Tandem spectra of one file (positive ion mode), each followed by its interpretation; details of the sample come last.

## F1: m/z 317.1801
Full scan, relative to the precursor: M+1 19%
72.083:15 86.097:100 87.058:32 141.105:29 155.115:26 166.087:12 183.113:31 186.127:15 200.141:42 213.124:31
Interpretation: By mass alone: 86.097 C5H12N+. No confident formula. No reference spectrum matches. RT = 96 s

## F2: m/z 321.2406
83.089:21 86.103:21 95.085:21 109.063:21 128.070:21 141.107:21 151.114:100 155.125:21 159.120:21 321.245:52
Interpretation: Ion formula probably C20H33O3+. Much of the strong signal is not assigned to this ion. RT = 96 s

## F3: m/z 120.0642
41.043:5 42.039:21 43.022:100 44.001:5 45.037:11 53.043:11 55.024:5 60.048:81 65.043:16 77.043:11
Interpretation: Composition C4H10NO3+; not identified further. Much of the strong signal is not assigned to this ion. RT = 97 s

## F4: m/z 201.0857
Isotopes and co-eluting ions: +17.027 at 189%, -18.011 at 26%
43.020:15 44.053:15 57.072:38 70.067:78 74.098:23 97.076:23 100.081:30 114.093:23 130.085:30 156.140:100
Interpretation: By mass alone: 74.098 C4H12N+, 70.067 C4H8N+, 43.020 C2H3O+. No confident formula. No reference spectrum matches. RT = 97 s

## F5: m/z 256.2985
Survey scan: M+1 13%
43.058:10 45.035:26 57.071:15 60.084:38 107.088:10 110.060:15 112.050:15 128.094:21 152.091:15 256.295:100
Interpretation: By mass alone: 45.035 C2H5O+. No confident formula. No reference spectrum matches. RT = 97 s

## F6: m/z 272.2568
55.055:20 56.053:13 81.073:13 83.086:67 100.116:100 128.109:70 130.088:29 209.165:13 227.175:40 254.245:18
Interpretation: C16H34NO2+; most likely C16H33NO2 as [M+H]+. No structure assigned. RT = 97 s

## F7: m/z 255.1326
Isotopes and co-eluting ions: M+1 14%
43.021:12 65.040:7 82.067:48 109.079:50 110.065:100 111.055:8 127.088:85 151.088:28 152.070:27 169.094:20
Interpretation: Ion formula probably C12H19N2O4+. RT = 98 s.
Assigned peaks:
65.040: C5H5+
82.067: C5H8N+
127.088: C6H11N2O+
151.088: C8H11N2O+
152.070: C8H10NO2+

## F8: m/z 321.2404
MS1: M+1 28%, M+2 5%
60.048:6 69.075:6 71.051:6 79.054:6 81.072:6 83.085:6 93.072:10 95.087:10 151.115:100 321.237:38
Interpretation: Ion formula probably C20H33O3+. Much of the strong signal is not assigned to this ion. RT = 98 s

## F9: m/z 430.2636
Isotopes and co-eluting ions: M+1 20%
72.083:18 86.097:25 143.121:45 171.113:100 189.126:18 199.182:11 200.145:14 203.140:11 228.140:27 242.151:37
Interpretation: Ion formula probably C19H36N5O6+. This spectrum alone may not be enough to confirm it. RT = 98 s.
Assigned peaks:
86.097: C5H12N+
143.121: C7H15N2O+
171.113: C8H15N2O2+
189.126: C8H17N2O3+
199.182: C11H23N2O+
200.145: C14H18N+
203.140: C9H19N2O3+
228.140: C15H18NO+
242.151: C11H20N3O3+

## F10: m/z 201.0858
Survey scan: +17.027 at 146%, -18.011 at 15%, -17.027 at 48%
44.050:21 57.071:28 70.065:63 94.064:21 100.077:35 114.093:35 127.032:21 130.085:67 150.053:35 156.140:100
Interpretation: By mass alone: 70.065 C4H8N+, 44.050 C2H6N+. No confident formula. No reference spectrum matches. RT = 99 s

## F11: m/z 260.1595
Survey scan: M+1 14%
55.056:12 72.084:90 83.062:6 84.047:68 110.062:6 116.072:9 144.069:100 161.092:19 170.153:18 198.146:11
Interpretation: By mass alone: 161.092 C6H13N2O3+, 83.062 C4H7N2+. No confident formula. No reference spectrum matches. RT = 99 s

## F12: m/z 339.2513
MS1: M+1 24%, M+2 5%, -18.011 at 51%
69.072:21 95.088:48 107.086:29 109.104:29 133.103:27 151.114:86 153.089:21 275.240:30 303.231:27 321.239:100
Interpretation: C20H35O4+; most likely C20H34O4 as [M+H]+. No structure assigned. RT = 99 s.
Assigned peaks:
69.072: C5H9+
107.086: C8H11+
133.103: C10H13+
151.114: C10H15O+
275.240: C19H31O+ loss of CH2O2 + H2O

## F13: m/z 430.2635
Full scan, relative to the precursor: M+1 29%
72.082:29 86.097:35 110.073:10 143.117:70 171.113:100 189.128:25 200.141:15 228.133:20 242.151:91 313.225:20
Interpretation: Ion formula probably C19H36N5O6+. This spectrum alone may not be enough to confirm it. RT = 99 s.
Assigned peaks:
72.082: C4H10N+
86.097: C5H12N+
171.113: C8H15N2O2+
189.128: C13H17O+
200.141: C9H18N3O2+
228.133: C5H18N5O5+
242.151: C11H20N3O3+
313.225: C15H29N4O3+

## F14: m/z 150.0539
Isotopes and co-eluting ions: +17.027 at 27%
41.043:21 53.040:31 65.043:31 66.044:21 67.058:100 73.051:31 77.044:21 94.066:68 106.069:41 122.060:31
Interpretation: Composition C8H8NO2+; not identified further. Much of the strong signal is not assigned to this ion. RT = 100 s

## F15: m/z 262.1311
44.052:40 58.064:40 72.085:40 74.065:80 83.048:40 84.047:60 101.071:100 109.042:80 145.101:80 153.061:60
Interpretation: By mass alone: 101.071 C4H9N2O+. No confident formula. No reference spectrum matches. RT = 100 s

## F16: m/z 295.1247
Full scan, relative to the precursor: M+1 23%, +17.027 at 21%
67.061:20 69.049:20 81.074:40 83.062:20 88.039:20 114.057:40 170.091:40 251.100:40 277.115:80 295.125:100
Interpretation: By mass alone: 114.057 C5H8NO2+, 88.039 C3H6NO2+, 83.062 C4H7N2+. No confident formula. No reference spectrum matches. RT = 100 s

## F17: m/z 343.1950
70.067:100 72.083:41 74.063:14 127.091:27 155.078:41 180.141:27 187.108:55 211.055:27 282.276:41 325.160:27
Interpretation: Ion formula probably C15H27N4O5+. This spectrum alone may not be enough to confirm it. RT = 100 s.
Assigned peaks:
70.067: C4H8N+
72.083: C4H10N+
180.141: C11H18NO+
187.108: C8H15N2O3+
Candidates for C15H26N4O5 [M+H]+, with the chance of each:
CC(NC(=O)C1CCCN1C(=O)CNC(=O)C(N)C(C)C)C(=O)O (in silico), p=12%
something else, p=88%

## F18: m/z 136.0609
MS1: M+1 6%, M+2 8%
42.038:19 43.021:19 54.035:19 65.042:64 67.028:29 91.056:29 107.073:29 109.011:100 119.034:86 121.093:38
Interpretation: Ion formula probably C5H6N5+. This spectrum alone may not be enough to confirm it. RT = 101 s

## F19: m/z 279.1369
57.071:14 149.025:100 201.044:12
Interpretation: By mass alone: 57.071 C4H9+. Formula candidates: C11H23N2O4S+ 0.13. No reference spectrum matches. RT = 101 s

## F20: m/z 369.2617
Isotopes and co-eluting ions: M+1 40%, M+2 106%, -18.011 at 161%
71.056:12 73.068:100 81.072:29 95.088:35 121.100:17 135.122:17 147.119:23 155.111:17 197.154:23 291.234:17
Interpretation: By mass alone: 147.119 C11H15+, 95.088 C7H11+, 81.072 C6H9+. No confident formula. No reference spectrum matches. RT = 101 s

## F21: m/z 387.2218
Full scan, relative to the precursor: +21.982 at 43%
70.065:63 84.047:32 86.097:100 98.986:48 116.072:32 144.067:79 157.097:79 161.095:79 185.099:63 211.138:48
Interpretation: By mass alone: 144.067 C6H10NO3+, 116.072 C5H10NO2+, 86.097 C5H12N+, 70.065 C4H8N+. No confident formula. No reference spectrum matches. RT = 101 s

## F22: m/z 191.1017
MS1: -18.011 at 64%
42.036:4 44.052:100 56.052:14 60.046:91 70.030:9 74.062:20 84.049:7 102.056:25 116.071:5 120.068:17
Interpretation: C7H15N2O4+; most likely C7H14N2O4 as [M+H]+. No structure assigned. Much of the strong signal is not assigned to this ion. RT = 101 s

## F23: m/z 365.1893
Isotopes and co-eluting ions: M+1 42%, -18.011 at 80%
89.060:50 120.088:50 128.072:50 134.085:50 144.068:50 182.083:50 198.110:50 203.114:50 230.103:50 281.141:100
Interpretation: By mass alone: 89.060 C4H9O2+. No confident formula. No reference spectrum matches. RT = 101 s

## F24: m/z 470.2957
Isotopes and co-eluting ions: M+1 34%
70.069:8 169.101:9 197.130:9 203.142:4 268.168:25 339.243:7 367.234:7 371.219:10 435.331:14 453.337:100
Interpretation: Ion formula probably C22H40N5O6+. Much of the strong signal is not assigned to this ion. RT = 101 s

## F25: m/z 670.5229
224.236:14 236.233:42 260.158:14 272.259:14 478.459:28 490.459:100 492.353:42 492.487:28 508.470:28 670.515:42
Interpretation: Tentatively the lipid HexCer 32:2;O2 (C38H71NO8, [M+H]+). Much of the strong signal is not assigned to this ion. RT = 102 s

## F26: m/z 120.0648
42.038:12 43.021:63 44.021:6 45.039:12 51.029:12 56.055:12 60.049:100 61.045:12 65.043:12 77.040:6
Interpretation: Composition C4H10NO3+; not identified further. Much of the strong signal is not assigned to this ion. RT = 102 s

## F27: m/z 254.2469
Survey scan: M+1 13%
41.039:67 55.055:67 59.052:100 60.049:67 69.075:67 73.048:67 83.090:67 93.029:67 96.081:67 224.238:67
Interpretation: Composition C16H32NO+; not identified further. Another ion of the same compound would help confirm this. Much of the strong signal is not assigned to this ion. RT = 102 s

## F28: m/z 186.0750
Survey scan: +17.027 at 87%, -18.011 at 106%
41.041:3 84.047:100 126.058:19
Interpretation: Ion formula probably C8H12NO4+. Another ion of the same compound would help confirm this. Much of the strong signal is not assigned to this ion. RT = 103 s

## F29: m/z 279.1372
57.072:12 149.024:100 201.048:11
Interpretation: Formula candidates: C11H23N2O4S+ 0.21. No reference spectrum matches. RT = 103 s

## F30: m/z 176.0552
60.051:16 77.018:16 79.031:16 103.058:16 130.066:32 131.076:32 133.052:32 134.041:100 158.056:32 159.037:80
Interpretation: No confident formula. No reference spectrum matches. RT = 103 s

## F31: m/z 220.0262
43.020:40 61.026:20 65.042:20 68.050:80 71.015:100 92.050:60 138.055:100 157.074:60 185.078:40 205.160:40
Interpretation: No confident formula. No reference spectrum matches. RT = 103 s

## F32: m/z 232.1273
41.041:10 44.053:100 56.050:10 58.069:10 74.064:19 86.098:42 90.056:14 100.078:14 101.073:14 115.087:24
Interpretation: By mass alone: 90.056 C3H8NO2+. No confident formula. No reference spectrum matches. RT = 103 s

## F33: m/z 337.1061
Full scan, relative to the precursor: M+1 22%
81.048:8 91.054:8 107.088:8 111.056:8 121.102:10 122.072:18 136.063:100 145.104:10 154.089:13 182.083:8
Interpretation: By mass alone: 154.089 C8H12NO2+, 107.088 C8H11+. Formula candidates: C12H21N2O7S+ 0.16. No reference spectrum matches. RT = 104 s

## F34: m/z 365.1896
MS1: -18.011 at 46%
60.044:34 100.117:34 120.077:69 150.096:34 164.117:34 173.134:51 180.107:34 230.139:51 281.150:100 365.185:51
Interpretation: By mass alone: 60.044 C2H6NO+. No confident formula. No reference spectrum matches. RT = 104 s

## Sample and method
Source: Haliotis discus hannai
Acquired on: ABI Sciex 5600 TripleTOF
Study design: Juvenile Pacific abalone were acclimated at 10 °C or 30 °C for 62 days, then exposed to acute 31 °C heat stress. Hepatopancreas metabolomes were compared before and after heat exposure to study metabolic adaptation to heat.
Acclimation: 30 °C for 62 days
Treatment: 31 °C acute heat for 3 hours
Material: hepatopancreas
Method: positive ion mode, HILIC
Sample: chromatography: HILIC; Acquity UPLC BEH Amide (100 x 2.1mm, 1.7µm)
Dataset: Metabolomics Adaptation of Juvenile Pacific Abalone Haliotis discus hannai to Heat Stress
Accession: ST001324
